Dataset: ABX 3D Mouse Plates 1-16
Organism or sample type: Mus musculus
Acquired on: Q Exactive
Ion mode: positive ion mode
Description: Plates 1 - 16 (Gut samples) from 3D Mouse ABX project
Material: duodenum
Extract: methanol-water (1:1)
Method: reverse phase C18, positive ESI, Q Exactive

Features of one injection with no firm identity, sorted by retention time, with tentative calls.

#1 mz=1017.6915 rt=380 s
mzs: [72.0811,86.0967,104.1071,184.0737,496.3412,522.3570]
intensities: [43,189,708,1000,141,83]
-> Small ions: 104.1071 C5H14NO+, 86.0967 C5H12N+. Possible markers: 104.1071 (choline).

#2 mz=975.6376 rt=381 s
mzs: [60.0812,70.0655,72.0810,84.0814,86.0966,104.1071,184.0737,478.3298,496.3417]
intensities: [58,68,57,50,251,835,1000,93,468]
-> Small ions: 104.1071 C5H14NO+, 86.0966 C5H12N+, 72.0810 C4H10N+, 70.0655 C4H8N+, 60.0812 C3H10N+. Possible markers: 104.1071 (choline).

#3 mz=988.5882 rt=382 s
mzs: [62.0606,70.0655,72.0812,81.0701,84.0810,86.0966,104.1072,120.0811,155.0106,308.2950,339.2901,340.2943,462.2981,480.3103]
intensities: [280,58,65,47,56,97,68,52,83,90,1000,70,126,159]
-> Small ions: 120.0811 C8H10N+, 104.1072 C5H14NO+, 86.0966 C5H12N+, 84.0810 C5H10N+, 72.0812 C4H10N+, 70.0655 C4H8N+, 62.0606 C2H8NO+.

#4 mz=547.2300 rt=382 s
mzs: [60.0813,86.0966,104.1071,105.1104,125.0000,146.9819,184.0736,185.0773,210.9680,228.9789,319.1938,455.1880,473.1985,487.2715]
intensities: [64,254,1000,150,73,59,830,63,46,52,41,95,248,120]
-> Small ions: 104.1071 C5H14NO+, 86.0966 C5H12N+, 60.0813 C3H10N+. Possible markers: 104.1071 (choline).

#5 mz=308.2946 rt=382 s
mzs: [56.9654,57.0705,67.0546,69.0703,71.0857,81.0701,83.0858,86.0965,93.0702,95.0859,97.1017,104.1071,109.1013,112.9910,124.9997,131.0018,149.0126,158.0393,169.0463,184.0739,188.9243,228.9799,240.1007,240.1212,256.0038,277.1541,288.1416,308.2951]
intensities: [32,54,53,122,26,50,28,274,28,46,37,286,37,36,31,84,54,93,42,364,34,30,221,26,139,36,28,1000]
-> Small ions: 109.1013 C8H13+, 104.1071 C5H14NO+, 97.1017 C7H13+, 95.0859 C7H11+, 93.0702 C7H9+, 86.0965 C5H12N+, 83.0858 C6H11+, 81.0701 C6H9+, 71.0857 C5H11+, 69.0703 C5H9+, 67.0546 C5H7+, 57.0705 C4H9+. Possible markers: 104.1071 (choline).

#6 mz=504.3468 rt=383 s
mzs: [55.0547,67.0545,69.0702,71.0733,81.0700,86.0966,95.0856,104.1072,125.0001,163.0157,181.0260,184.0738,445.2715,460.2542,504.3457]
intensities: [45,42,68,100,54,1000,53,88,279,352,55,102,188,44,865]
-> Tentative composition C26H51NO6P+. Likely class: Glycerophospholipids. (p = 0.84).
Annotated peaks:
  504.3457: precursor
  445.2715: C23H42O6P+ loss of C3H9N
  184.0738: C5H15NO4P+
  181.0260: C5H10O5P+
  163.0157: C5H8O4P+
  125.0001: C2H6O4P+
  104.1072: C5H14NO+
  95.0856: C7H11+
  86.0966: C5H12N+
  81.0700: C6H9+
  69.0702: C5H9+
  67.0545: C5H7+
  55.0547: C4H7+

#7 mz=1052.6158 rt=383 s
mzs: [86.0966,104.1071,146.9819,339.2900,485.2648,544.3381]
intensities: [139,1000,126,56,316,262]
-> Small ions: 104.1071 C5H14NO+, 86.0966 C5H12N+. Possible markers: 104.1071 (choline).

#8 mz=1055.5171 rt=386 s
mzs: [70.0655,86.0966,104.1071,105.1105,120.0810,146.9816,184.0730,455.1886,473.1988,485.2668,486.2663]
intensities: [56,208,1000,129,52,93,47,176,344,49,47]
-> Small ions: 120.0810 C8H10N+, 104.1071 C5H14NO+, 86.0966 C5H12N+, 70.0655 C4H8N+. Possible markers: 104.1071 (choline).

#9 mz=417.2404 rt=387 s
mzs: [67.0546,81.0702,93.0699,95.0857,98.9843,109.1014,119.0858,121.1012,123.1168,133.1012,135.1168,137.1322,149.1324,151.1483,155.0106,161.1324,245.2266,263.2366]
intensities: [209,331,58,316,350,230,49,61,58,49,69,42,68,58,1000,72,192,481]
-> Tentative composition C21H38O6P+. (p = 0.64).
Possible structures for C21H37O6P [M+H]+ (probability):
  CPA(18:2(9Z,12Z)/0:0), CCCCCC=CCC=CCCCCCCCC(=O)OCC1COP(=O)(O)O1 (43%)
  something else (57%)
Annotated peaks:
  263.2366: C18H31O+ loss of C3H7O5P
  245.2266: C18H29+ loss of C3H9O6P
  161.1324: C12H17+
  155.0106: C3H8O5P+
  151.1483: C11H19+
  149.1324: C11H17+
  137.1322: C10H17+
  135.1168: C10H15+
  133.1012: C10H13+
  123.1168: C9H15+
  121.1012: C9H13+
  119.0858: C9H11+
  109.1014: C8H13+
  98.9843: H4O4P+
  95.0857: C7H11+
  93.0699: C7H9+
  81.0702: C6H9+
  67.0546: C5H7+

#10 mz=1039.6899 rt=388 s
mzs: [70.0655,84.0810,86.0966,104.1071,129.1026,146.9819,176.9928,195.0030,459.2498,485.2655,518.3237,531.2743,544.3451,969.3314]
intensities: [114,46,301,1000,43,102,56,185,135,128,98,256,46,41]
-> Small ions: 104.1071 C5H14NO+, 86.0966 C5H12N+, 70.0655 C4H8N+. Possible markers: 104.1071 (choline), 86.0966 (leucine or isoleucine immonium).

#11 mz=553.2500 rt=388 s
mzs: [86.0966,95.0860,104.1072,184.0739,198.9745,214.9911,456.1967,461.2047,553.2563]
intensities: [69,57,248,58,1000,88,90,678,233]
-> Small ions: 104.1072 C5H14NO+, 95.0860 C7H11+, 86.0966 C5H12N+. Possible markers: 104.1072 (choline).

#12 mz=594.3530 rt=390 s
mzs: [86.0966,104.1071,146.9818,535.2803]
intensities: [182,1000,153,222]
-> Tentatively the lipid LPC 22:4 (C30H54NO7P, [M+Na]+). (p = 0.62).
Annotated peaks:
  535.2803: C27H45NaO7P+ loss of C3H9N
  146.9818: C2H5NaO4P+
  104.1071: C5H14NO+
  86.0966: C5H12N+

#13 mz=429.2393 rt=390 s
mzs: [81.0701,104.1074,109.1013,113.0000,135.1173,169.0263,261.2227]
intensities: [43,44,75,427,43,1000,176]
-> Tentative formulas, best first: C22H38O6P+ 0.54. The first would be C22H37O6P as [M+H]+. Under C22H38O6P+: peaks explained: 261.2227 C18H29O+, 169.0263 C4H10O5P+, 135.1173 C10H15+, 113.0000 CH6O4P+, 109.1013 C8H13+, 81.0701 C6H9+.

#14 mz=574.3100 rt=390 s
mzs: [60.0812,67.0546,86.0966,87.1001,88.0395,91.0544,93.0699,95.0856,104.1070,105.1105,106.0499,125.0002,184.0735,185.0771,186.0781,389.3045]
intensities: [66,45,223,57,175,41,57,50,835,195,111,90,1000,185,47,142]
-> Tentative composition C26H50NNaO9P+. This ion alone may not settle the call. (p = 0.76).
Annotated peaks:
  106.0499: C3H8NO3+
  104.1070: C5H14NO+
  95.0856: C7H11+
  93.0699: C7H9+
  91.0544: C7H7+
  88.0395: C3H6NO2+
  86.0966: C5H12N+
  67.0546: C5H7+
  60.0812: C3H10N+

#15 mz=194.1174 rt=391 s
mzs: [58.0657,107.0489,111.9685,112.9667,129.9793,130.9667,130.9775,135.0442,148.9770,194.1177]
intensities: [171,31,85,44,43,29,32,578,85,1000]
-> C11H16NO2+; most likely C11H16NO2 as [M]+. No structure assigned. (p = 0.74).
Possible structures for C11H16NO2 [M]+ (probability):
  (4-carboxyphenyl)methyl-trimethylazanium, C[N+](C)(C)Cc1ccc(C(=O)O)cc1 (51%)
  something else (49%)
Annotated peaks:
  194.1177: precursor
  135.0442: C8H7O2+ loss of C3H9N
  107.0489: C7H7O+ loss of C4H9NO
  58.0657: C3H8N+ loss of C8H8O2
